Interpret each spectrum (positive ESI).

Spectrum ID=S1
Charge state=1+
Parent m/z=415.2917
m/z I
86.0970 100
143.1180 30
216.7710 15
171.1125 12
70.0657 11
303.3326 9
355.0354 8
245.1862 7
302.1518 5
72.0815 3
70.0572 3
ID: [M+H]+ of C20H38N4O5; a weak lead is CC(C)CC(NC(=O)C(CC(C)C)NC(=O)C(NC(=O)C(C)N)C(C)C)C(=O)O or something close to it. Class: Polypeptides. Confidence 0.51. Eluted at 323 s.
Fragment ions: 70.0657 C4H8N+; 86.0970 C5H12N+; 143.1180 C7H15N2O+; 171.1125 C8H15N2O2+; 245.1862 C12H25N2O3+

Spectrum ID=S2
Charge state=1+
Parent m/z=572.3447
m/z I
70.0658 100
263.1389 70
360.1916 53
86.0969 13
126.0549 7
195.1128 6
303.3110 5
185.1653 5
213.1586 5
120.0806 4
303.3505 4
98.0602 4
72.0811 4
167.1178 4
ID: Low-mass fragments fit 86.0969 C5H12N+, 70.0658 C4H8N+. Possible markers: 70.0658 (proline immonium). No formula scored well. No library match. Eluted at 329 s.

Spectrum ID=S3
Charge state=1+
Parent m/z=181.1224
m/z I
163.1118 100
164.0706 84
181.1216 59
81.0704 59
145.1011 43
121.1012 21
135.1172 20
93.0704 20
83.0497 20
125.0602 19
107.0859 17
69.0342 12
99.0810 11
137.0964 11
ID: Likely formula C11H16O2 ([M+H]+, ion C11H17O2+). Confidence 0.84. Eluted at 330 s.
Structure candidates for C11H16O2 [M+H]+, most likely first: Dihydroactinidiolide, CC1(C)CCCC2(C)OC(=O)C=C12, p=18%; 4-(4-methylpent-3-enyl)-2,3-dihydropyran-6-one, CC(C)=CCCC1=CC(=O)OCC1, p=5%; not listed, p=77%
Fragment ions: 69.0342 C4H5O+; 81.0704 C6H9+; 83.0497 C5H7O+ loss of C6H10O; 93.0704 C7H9+ loss of C4H8O2; 99.0810 C6H11O+ loss of C5H6O; 107.0859 C8H11+ loss of C3H6O2; 121.1012 C9H13+ loss of C2H4O2; 125.0602 C7H9O2+ loss of C4H8; 135.1172 C10H15+ loss of CH2O2; 137.0964 C9H13O+ loss of C2H4O; 145.1011 C11H13+ loss of 2 H2O; 163.1118 C11H15O+ loss of H2O; 181.1216 precursor

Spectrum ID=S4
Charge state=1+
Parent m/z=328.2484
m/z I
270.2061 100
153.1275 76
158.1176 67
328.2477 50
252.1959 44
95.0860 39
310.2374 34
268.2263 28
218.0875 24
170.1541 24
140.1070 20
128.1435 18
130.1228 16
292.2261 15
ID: Ion formula C18H34NO4+; adduct and structure open. Confidence 0.99. Eluted at 333 s.
Fragment ions: 95.0860 C7H11+; 128.1435 C8H18N+; 130.1228 C7H16NO+; 140.1070 C8H14NO+; 153.1275 C10H17O+; 158.1176 C8H16NO2+; 170.1541 C10H20NO+; 252.1959 C15H26NO2+ loss of C3H8O2; 328.2477 precursor

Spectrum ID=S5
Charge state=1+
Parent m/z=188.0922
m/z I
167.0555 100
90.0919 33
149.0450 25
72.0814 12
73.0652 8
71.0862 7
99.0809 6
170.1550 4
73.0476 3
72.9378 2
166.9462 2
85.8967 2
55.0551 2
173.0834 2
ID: Reads as siloxane background ion. Confidence 0.95. Eluted at 334 s.

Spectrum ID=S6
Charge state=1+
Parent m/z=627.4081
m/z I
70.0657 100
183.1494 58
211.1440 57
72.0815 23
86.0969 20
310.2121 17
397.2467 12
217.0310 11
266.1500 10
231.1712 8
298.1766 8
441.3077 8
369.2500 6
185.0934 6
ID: Low-mass fragments fit 86.0969 C5H12N+, 72.0815 C4H10N+, 70.0657 C4H8N+. Possible markers: 86.0969 (leucine or isoleucine immonium), 70.0657 (proline immonium). No formula scored well. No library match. Eluted at 336 s.

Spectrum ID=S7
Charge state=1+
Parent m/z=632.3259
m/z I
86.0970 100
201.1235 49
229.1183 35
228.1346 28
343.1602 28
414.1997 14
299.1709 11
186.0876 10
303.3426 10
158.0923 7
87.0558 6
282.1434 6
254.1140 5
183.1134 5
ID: Low-mass fragments fit 87.0558 C3H7N2O+, 86.0970 C5H12N+. Possible markers: 86.0970 (leucine or isoleucine immonium). No formula scored well. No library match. Eluted at 338 s.

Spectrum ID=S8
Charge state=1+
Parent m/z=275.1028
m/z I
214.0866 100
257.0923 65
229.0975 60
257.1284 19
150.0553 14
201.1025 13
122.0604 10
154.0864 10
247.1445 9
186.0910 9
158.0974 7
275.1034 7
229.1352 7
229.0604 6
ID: Likely formula C14H14N2O4 ([M+H]+, ion C14H15N2O4+). Confidence 0.73. Eluted at 339 s.
Fragment ions: 122.0604 C7H8NO+; 150.0553 C8H8NO2+; 154.0864 C8H12NO2+; 158.0974 C11H12N+; 186.0910 C12H12NO+ loss of C2H3NO3; 201.1025 C12H13N2O+ loss of C2H2O3; 214.0866 C13H12NO2+ loss of CH3NO2; 229.0975 C13H13N2O2+ loss of CH2O2; 257.0923 C14H13N2O3+ loss of H2O; 275.1034 precursor

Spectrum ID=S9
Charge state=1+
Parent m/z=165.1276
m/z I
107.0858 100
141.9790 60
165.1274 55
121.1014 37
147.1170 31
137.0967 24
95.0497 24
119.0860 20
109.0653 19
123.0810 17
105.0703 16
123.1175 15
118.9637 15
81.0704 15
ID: Likely formula C11H16O ([M+H]+, ion C11H17O+). Class: Organooxygen compounds. Confidence 0.76. Eluted at 343 s.
Structure candidates for C11H16O [M+H]+, most likely first: bicyclo[5.3.1]undec-7-en-2-one, O=C1CCCCC2=CCCC1C2, p=10%; not listed, p=90%
Fragment ions: 81.0704 C6H9+ loss of C5H8O; 95.0497 C6H7O+ loss of C5H10; 105.0703 C8H9+ loss of C3H8O; 107.0858 C8H11+ loss of C3H6O; 109.0653 C7H9O+ loss of C4H8; 119.0860 C9H11+ loss of C2H6O; 121.1014 C9H13+ loss of C2H4O; 123.0810 C8H11O+ loss of C3H6; 123.1175 C9H15+ loss of C2H2O; 137.0967 C9H13O+ loss of C2H4; 147.1170 C11H15+ loss of H2O; 165.1274 precursor

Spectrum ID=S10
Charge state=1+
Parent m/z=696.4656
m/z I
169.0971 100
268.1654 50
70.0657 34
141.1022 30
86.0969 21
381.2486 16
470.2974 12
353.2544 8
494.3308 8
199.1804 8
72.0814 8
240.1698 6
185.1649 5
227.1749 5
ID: Low-mass fragments fit 141.1022 C7H13N2O+, 86.0969 C5H12N+, 72.0814 C4H10N+, 70.0657 C4H8N+. Possible markers: 86.0969 (leucine or isoleucine immonium), 70.0657 (proline immonium). No formula scored well. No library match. Eluted at 345 s.

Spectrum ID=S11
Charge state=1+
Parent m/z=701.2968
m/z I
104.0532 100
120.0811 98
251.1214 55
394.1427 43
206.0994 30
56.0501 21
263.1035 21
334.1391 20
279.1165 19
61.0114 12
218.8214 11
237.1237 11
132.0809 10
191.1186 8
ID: Tentative formulas, best first: C39H43F2N4O4S+ (score 0.67, explains 90%); C36H44F3N4O5S+ (score 0.32, explains 90%). Top candidate: [M+H]+ of C39H42F2N4O4S. If C39H43F2N4O4S+: assigned ions: 191.1186 C11H15N2O+, 132.0809 C9H10N+, 120.0811 C8H10N+, 104.0532 C4H10NS+, 61.0114 C2H5S+, 56.0501 C3H6N+. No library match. Eluted at 347 s.

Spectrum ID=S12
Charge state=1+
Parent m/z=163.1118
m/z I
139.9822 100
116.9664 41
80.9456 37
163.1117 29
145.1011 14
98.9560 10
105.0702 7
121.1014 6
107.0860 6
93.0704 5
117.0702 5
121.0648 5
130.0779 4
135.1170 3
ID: Best ion formula, uncertain: C11H15O+. Some main peaks are unassigned, so the spectrum may be mixed. Eluted at 349 s.

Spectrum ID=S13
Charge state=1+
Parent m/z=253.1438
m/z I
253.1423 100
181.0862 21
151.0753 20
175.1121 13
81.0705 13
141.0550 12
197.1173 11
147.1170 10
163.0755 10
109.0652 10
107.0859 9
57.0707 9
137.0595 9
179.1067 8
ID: Mass differences fit C6H10O4 to 107.0859. Low-mass fragments fit 147.1170 C11H15+, 141.0550 C7H9O3+, 109.0652 C7H9O+, 107.0859 C8H11+, 81.0705 C6H9+. No formula scored well. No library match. Eluted at 354 s.

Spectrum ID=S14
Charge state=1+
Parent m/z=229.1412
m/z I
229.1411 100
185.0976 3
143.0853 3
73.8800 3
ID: Ion formula C10H22NaO4+; adduct and structure open. This ion alone may not settle the call. Eluted at 356 s.

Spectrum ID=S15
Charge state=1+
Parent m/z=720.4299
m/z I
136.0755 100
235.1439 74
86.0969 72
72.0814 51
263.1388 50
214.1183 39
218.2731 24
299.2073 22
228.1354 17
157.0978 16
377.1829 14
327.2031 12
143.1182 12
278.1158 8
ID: Low-mass fragments fit 157.0978 C7H13N2O2+, 143.1182 C7H15N2O+, 86.0969 C5H12N+, 72.0814 C4H10N+. Possible markers: 86.0969 (leucine or isoleucine immonium). No formula scored well. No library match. Eluted at 357 s.

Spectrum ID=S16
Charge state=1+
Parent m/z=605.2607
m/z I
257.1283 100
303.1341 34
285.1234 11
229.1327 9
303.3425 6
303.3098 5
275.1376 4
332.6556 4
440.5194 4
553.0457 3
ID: Likely formula C16H18N2O4 ([2M+H]+, ion C32H37N4O8+). This ion alone may not settle the call. Confidence 0.82. Eluted at 360 s.
Fragment ions: 257.1283 C15H17N2O2+; 285.1234 C16H17N2O3+; 303.1341 C16H19N2O4+

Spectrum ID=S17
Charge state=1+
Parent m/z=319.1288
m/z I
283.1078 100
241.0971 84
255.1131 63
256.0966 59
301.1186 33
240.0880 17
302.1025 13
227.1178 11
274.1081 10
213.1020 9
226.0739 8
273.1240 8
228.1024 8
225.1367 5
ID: Likely formula C16H18N2O5 ([M+H]+, ion C16H19N2O5+). Confidence 0.71. Eluted at 367 s.
Structure candidates for C16H18N2O5 [M+H]+, most likely first: C=CC1=C(C)C(=O)NC1(O)C=C1NC(=O)C(CCC(=O)O)=C1C, p=8%; C=CC1=C(C)C(O)(C=C2NC(=O)C(CCC(=O)O)=C2C)NC1=O, p=6%; not listed, p=86%
Fragment ions: 213.1020 C13H13N2O+; 227.1178 C14H15N2O+ loss of C2H4O4; 228.1024 C14H14NO2+ loss of C2H5NO3; 240.0880 C11H14NO5+ loss of C5H5N; 241.0971 C14H13N2O2+ loss of C2H6O3; 255.1131 C15H15N2O2+ loss of CH2O2 + H2O; 256.0966 C15H14NO3+ loss of CH5NO2; 273.1240 C15H17N2O3+ loss of CH2O2; 274.1081 C15H16NO4+ loss of CH3NO; 283.1078 C16H15N2O3+ loss of 2 H2O; 301.1186 C16H17N2O4+ loss of H2O; 302.1025 C16H16NO5+ loss of NH3

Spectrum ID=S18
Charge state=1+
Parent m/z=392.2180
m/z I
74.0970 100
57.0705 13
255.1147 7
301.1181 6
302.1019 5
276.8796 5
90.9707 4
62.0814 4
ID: Low-mass fragments fit 74.0970 C4H12N+, 57.0705 C4H9+. Tentative formulas, best first: C20H30N3O5+ (score 0.16, explains 50%). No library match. Eluted at 368 s.

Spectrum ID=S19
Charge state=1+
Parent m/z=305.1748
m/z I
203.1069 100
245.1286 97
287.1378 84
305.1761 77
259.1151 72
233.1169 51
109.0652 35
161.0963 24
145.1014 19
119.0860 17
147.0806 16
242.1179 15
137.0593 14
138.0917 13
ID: Best ion formula, uncertain: C18H25O4+. Confidence 0.83. Eluted at 370 s.
Fragment ions: 109.0652 C7H9O+; 119.0860 C9H11+; 137.0593 C8H9O2+; 145.1014 C11H13+; 147.0806 C10H11O+; 161.0963 C11H13O+; 203.1069 C13H15O2+; 233.1169 C14H17O3+ loss of C4H8O; 305.1761 precursor

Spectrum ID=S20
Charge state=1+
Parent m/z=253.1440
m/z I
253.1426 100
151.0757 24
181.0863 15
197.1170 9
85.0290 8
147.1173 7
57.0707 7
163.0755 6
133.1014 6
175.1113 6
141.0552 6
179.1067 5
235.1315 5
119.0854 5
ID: Low-mass fragments fit 147.1173 C11H15+, 141.0552 C7H9O3+, 133.1014 C10H13+, 119.0854 C9H11+, 85.0290 C4H5O2+. No formula scored well. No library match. Eluted at 374 s.

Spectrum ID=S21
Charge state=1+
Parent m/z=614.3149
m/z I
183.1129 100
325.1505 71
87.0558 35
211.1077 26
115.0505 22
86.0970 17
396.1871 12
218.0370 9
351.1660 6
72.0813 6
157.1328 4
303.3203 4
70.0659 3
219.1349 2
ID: Best ion formula, uncertain: C26H44N7O10+. This spectrum alone may not be enough to confirm it. Confidence 0.60. Eluted at 376 s.
Fragment ions: 72.0813 C4H10N+; 86.0970 C5H12N+; 87.0558 C3H7N2O+; 115.0505 C4H7N2O2+; 183.1129 C9H15N2O2+; 211.1077 C10H15N2O3+; 325.1505 C13H25O9+; 351.1660 C15H27O9+; 396.1871 C16H30NO10+

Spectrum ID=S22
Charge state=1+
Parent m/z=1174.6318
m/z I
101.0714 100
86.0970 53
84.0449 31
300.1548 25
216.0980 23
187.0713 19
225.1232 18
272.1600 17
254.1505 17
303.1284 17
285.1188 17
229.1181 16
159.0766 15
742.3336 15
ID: Low-mass fragments fit 159.0766 C6H11N2O3+, 101.0714 C4H9N2O+, 86.0970 C5H12N+, 84.0449 C4H6NO+. Possible markers: 86.0970 (leucine or isoleucine immonium), 84.0449 (glutamate or glutamine fragment). No formula scored well. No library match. Eluted at 380 s.

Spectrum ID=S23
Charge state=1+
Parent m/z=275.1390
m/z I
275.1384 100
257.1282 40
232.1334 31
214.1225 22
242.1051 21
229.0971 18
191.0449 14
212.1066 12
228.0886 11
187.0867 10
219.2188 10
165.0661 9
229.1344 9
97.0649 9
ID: Ion formula C15H19N2O3+; adduct and structure open. Confidence 0.96. Eluted at 384 s.
Fragment ions: 97.0649 C6H9O+; 165.0661 C8H9N2O2+; 187.0867 C11H11N2O+ loss of C4H8O2; 191.0449 C9H7N2O3+ loss of C6H12; 214.1225 C14H16NO+ loss of CH3NO2; 229.0971 C13H13N2O2+ loss of C2H6O; 229.1344 C14H17N2O+ loss of CH2O2; 232.1334 C14H18NO2+ loss of HNCO; 242.1051 C14H14N2O2+•; 275.1384 precursor

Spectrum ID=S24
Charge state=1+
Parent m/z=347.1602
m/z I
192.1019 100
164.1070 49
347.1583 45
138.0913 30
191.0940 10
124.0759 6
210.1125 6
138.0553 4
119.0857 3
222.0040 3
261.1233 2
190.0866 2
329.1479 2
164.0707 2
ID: Likely formula C18H22N2O5 ([M+H]+, ion C18H23N2O5+). Confidence 0.81. Eluted at 394 s.
Fragment ions: 124.0759 C7H10NO+; 138.0553 C7H8NO2+; 138.0913 C8H12NO+; 164.1070 C10H14NO+; 192.1019 C11H14NO2+; 210.1125 C11H16NO3+; 347.1583 precursor

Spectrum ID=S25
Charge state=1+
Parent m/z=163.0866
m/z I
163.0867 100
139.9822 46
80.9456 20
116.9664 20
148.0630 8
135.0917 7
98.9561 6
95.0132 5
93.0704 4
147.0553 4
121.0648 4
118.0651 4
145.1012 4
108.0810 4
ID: Best ion formula, uncertain: C9H11N2O+. Eluted at 406 s.

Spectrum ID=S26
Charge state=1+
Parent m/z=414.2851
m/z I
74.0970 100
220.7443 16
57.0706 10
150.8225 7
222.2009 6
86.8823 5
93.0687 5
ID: Best ion formula, uncertain: C22H40NO6+. Confidence 0.79. Eluted at 416 s.
Fragment ions: 57.0706 C4H9+; 74.0970 C4H12N+

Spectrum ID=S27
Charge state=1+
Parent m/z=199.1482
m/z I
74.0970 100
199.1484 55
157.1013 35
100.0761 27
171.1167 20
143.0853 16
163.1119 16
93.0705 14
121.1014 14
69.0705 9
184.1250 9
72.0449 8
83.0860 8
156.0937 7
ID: Best ion formula, uncertain: C15H19+. Eluted at 416 s.

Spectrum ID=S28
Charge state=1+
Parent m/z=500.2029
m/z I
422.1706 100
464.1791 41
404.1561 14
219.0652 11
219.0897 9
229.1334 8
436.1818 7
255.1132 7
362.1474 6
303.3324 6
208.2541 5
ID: Best ion formula, uncertain: C25H30N3O8+. Confidence 0.74. Eluted at 419 s.
Fragment ions: 219.0652 C12H11O4+; 229.1334 C14H17N2O+; 255.1132 C15H15N2O2+; 422.1706 C20H26N2O8+•

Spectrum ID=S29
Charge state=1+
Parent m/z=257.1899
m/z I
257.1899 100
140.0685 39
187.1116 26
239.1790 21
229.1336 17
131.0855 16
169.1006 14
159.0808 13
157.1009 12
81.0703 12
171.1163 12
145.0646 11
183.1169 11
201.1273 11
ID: Ion formula C18H25O+; adduct and structure open. Confidence 0.98. Eluted at 429 s.
Fragment ions: 81.0703 C6H9+; 131.0855 C10H11+; 145.0646 C10H9O+; 157.1009 C12H13+; 159.0808 C11H11O+ loss of C7H14; 183.1169 C14H15+ loss of C4H10O; 187.1116 C13H15O+ loss of C5H10; 201.1273 C14H17O+ loss of C4H8; 257.1899 precursor

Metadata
Organism: Synechococcus sp. PCC 7502
Acquired on: Q Exactive HF
Extract: solid phase extraction
Setting: shaking flask culture
Material: culture supernatant
Project: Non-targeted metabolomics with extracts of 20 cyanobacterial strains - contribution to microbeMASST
Tags: Cyanobacteria, Non-targeted metabolomics
